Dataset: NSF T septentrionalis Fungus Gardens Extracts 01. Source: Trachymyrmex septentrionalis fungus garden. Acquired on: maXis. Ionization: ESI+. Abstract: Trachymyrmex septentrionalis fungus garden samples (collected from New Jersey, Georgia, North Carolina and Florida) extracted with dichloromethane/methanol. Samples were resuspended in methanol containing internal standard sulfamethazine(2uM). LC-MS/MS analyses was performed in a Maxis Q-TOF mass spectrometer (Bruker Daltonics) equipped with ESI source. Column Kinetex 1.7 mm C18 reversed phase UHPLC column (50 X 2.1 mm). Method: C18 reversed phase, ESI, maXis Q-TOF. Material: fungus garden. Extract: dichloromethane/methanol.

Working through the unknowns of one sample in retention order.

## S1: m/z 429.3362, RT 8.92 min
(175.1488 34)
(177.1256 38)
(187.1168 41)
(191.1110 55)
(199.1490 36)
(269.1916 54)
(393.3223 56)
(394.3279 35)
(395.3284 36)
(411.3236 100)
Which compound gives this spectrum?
Composition C28H45O3+; not identified further.

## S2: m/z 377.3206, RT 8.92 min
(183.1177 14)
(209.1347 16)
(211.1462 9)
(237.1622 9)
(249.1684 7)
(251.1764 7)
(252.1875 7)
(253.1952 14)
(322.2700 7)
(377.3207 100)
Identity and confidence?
Tentative composition C28H41+. This scan alone may not settle the call.

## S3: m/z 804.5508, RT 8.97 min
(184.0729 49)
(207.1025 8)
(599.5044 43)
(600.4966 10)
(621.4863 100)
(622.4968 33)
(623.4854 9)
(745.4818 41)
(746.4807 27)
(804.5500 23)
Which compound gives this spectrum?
C44H80NNaO8P+; most likely C44H80NO8P as [M+Na]+. No structure assigned. Class: Glycerophospholipids. This scan alone may not settle the call.

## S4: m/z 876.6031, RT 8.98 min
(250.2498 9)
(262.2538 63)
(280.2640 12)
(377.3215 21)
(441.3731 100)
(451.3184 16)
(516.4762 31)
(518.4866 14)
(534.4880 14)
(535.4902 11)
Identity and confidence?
A weak lead: Hex2Cer 34:2;O3, C46H85NO14, [M+H]+. This scan alone may not settle the call.

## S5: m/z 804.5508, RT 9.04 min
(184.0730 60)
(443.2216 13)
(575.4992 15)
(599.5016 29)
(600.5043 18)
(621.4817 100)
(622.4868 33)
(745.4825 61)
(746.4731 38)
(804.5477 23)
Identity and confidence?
A weak lead: PC 36:4, C44H80NO8P, [M+Na]+.

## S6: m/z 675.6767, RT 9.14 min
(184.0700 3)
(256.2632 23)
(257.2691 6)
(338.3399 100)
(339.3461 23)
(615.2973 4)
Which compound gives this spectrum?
Possibly a dimer of the ion at 338.3399. Candidate ion formulas, none certain: C44H87N2O2+, score 0.35. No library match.

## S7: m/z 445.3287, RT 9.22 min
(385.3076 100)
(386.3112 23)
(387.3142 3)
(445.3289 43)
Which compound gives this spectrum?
Mass differences fit C2H4O2 to 385.3076. Tentative composition C26H46NaO4+.

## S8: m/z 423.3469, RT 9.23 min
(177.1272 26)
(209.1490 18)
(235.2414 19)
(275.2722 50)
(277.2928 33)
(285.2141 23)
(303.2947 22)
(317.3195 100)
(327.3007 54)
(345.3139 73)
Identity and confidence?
Tentative composition C26H47O4+. Some main peaks are unassigned, so the spectrum may be mixed.

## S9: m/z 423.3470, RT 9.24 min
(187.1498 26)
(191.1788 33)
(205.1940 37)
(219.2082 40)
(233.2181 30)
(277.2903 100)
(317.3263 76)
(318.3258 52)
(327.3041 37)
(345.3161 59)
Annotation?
Mass differences fit C6H10O4 to 277.2903. Tentative composition C26H47O4+. This scan alone may not settle the call.

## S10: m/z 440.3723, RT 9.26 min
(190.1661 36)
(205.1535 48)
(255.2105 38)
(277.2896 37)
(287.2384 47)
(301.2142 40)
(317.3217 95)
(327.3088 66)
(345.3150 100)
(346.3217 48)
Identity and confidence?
Tentative composition C26H50NO4+.

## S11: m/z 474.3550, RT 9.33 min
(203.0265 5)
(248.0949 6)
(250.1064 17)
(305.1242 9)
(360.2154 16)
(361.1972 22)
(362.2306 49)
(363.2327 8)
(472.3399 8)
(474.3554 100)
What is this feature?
Tentative composition C29H48NO4+. This scan alone may not settle the call.

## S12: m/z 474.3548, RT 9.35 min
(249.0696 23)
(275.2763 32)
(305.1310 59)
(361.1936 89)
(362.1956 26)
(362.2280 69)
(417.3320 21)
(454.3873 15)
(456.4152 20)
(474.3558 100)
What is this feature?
Tentative composition C29H48NO4+. This scan alone may not settle the call. Some main peaks are unassigned, so the spectrum may be mixed.

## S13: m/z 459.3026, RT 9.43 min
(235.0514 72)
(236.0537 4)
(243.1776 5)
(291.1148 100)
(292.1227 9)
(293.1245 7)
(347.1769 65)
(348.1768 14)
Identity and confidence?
C28H44O3P+; most likely C28H43O3P as [M+H]+. No structure assigned. Class: Benzene and substituted derivatives.
Candidates for C28H43O3P [M+H]+, with the chance of each: bis(2,4-ditert-butylphenyl) hydrogen phosphite, CC(C)(C)c1ccc(OP(O)Oc2ccc(C(C)(C)C)cc2C(C)(C)C)c(C(C)(C)C)c1 0.49; bis(3,5-ditert-butylphenyl) hydrogen phosphite, CC(C)(C)c1cc(OP(O)Oc2cc(C(C)(C)C)cc(C(C)(C)C)c2)cc(C(C)(C)C)c1 0.03; bis(3,4-ditert-butylphenyl) hydrogen phosphite, CC(C)(C)c1ccc(OP(O)Oc2ccc(C(C)(C)C)c(C(C)(C)C)c2)cc1C(C)(C)C 0.03; not listed 0.45

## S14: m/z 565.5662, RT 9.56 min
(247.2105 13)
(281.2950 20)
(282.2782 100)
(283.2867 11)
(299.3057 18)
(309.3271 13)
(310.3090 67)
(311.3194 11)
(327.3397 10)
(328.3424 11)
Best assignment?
Likely N-[2-(hexadecanoylamino)ethyl]octadecanamide, CCCCCCCCCCCCCCCCCC(=O)NCCNC(=O)CCCCCCCCCCCCCCC or a close isomer (C36H72N2O2, [M+H]+).
Candidates for C36H72N2O2 [M+H]+, with the chance of each: N-[2-(hexadecanoylamino)ethyl]octadecanamide, CCCCCCCCCCCCCCCCCC(=O)NCCNC(=O)CCCCCCCCCCCCCCC 0.71; not listed 0.29

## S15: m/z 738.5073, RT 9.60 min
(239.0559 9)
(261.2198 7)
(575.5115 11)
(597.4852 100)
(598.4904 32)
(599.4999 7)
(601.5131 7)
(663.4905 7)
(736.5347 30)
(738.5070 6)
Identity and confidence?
A weak lead: PE 34:2, C39H74NO8P, [M+Na]+. Another ion of the same compound would help confirm this.

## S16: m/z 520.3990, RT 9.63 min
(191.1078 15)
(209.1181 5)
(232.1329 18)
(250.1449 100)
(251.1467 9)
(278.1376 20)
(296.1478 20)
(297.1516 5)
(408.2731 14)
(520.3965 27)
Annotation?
Tentative composition C31H54NO5+. This scan alone may not settle the call.

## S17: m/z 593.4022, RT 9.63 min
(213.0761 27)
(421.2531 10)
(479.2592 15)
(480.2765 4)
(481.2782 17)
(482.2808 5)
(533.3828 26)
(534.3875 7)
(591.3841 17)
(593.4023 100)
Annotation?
Mass differences fit C2H4O2 to 533.3828. Tentatively tris(2-ethylhexyl) 2-acetyloxypropane-1,2,3-tricarboxylate, CCCCC(CC)COC(=O)CC(CC(=O)OCC(CC)CCCC)(OC(C)=O)C(=O)OCC(CC)CCCC (C32H58O8, [M+Na]+).
Candidates for C32H58O8 [M+Na]+, with the chance of each: tris(2-ethylhexyl) 2-acetyloxypropane-1,2,3-tricarboxylate, CCCCC(CC)COC(=O)CC(CC(=O)OCC(CC)CCCC)(OC(C)=O)C(=O)OCC(CC)CCCC 0.55; CC(=O)OC(CC(=O)OCCCCCC(C)C)(CC(=O)OCCCCCC(C)C)C(=O)OCCCCCC(C)C 0.06; not listed 0.39

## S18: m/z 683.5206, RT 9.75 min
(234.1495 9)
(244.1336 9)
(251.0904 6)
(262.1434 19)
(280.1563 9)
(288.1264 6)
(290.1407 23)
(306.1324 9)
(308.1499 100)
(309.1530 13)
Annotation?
Tentative composition C38H71N2O8+. Another ion of the same compound would help confirm this.

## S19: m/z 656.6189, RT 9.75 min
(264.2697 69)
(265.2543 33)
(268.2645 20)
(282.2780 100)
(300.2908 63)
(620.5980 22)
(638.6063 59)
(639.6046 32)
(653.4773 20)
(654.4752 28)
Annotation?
Mass differences fit H2O to 638.6063, 2 H2O to 620.5980. C40H82NO5+; most likely C40H81NO5 as [M+H]+. No structure assigned.

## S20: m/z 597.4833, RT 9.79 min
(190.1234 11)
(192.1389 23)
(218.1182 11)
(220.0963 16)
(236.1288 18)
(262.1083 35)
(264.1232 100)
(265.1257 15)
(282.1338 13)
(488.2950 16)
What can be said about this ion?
Tentative composition C34H65N2O6+. Another ion of the same compound would help confirm this.

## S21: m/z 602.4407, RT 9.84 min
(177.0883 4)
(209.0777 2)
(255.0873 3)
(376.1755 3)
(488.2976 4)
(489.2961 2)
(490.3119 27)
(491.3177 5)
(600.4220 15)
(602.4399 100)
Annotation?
Tentative composition C34H61NNaO6+. This scan alone may not settle the call.

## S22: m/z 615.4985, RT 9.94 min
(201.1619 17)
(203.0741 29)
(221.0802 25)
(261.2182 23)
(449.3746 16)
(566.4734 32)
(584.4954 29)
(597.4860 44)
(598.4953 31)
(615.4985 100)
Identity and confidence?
Mass differences fit H2O to 597.4860. Composition C39H67O5+; not identified further.

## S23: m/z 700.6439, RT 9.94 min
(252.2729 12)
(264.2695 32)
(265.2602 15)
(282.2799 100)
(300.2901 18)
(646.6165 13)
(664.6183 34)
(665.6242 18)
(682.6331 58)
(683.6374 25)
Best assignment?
Mass differences fit H2O to 682.6331. Composition C42H86NO6+; not identified further. This scan alone may not settle the call.

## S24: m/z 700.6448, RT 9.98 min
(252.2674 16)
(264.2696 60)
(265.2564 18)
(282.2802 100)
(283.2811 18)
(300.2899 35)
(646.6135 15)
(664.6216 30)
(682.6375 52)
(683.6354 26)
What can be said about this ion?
Mass differences fit 2 H2O to 664.6216, 3 H2O to 646.6135. C42H86NO6+; most likely C42H85NO6 as [M+H]+. No structure assigned.

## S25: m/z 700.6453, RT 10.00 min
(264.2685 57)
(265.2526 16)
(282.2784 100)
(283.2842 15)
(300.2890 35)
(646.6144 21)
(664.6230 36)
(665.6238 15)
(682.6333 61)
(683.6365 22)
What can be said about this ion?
Mass differences fit H2O to 682.6333, 2 H2O to 664.6230, 3 H2O to 646.6144. C42H86NO6+; most likely C42H85NO6 as [M+H]+. No structure assigned.

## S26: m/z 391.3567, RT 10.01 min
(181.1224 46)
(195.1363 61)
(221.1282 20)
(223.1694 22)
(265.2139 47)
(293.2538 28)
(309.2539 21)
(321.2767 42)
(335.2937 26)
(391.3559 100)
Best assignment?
Mass differences fit C4H8 to 335.2937. Tentative composition C26H47O2+. This scan alone may not settle the call.

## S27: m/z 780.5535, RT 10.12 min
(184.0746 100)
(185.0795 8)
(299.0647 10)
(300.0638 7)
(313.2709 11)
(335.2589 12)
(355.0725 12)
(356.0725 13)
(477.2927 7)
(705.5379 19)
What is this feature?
Probably PC 36:5, C44H78NO8P, as [M+H]+.

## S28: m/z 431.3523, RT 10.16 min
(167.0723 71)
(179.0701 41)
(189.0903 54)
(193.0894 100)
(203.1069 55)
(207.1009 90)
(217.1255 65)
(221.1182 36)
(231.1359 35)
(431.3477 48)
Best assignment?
Composition C28H47O3+; not identified further. This scan alone may not settle the call. Some main peaks are unassigned, so the spectrum may be mixed.

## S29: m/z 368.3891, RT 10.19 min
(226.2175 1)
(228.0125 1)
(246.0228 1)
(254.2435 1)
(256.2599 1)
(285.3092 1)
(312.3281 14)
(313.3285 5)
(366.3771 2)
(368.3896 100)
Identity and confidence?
Composition C24H50NO+; not identified further. This scan alone may not settle the call.

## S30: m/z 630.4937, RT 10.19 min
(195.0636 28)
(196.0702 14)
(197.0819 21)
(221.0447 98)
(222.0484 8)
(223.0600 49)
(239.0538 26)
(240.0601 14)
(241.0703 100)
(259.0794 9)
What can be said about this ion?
Tentative composition C35H68NO8+. This scan alone may not settle the call.

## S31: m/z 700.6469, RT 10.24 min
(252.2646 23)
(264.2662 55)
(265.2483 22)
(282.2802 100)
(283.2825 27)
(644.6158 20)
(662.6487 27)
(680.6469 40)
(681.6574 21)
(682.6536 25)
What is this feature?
Composition C42H86NO6+; not identified further. This scan alone may not settle the call. Some main peaks are unassigned, so the spectrum may be mixed.

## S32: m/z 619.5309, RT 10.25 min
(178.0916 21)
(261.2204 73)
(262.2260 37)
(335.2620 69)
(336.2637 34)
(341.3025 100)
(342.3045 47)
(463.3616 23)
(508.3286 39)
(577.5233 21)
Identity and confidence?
Composition C39H71O5+; not identified further. This scan alone may not settle the call. Some main peaks are unassigned, so the spectrum may be mixed.

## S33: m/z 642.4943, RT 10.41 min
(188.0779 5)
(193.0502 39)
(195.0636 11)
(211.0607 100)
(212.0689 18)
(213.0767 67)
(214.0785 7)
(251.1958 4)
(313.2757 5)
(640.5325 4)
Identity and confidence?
C36H68NO8+; most likely C36H64O8 as [M+NH4]+. No structure assigned. Another ion of the same compound would help confirm this.

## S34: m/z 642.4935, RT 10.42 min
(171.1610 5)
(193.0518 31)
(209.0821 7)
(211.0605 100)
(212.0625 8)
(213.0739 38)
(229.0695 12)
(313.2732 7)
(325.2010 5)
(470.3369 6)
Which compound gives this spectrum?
Tentative composition C36H68NO8+. Another ion of the same compound would help confirm this.
